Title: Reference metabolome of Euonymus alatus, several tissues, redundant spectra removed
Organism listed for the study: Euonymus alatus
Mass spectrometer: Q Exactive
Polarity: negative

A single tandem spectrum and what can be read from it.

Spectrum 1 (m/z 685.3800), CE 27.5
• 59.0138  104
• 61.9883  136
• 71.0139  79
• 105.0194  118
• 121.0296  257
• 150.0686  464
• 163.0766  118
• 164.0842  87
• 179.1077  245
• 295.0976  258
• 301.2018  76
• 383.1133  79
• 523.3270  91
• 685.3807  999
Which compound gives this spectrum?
Ion formula probably C35H57O13-.
Assigned peaks: 685.3807 precursor; 301.2018 C16H29O5-; 295.0976 C18H15O4-; 179.1077 C11H15O2-; 164.0842 C10H12O2-•; 163.0766 C10H11O2-; 150.0686 C9H10O2-•; 121.0296 C7H5O2-; 105.0194 C3H5O4-; 71.0139 C3H3O2-; 59.0138 C2H3O2-
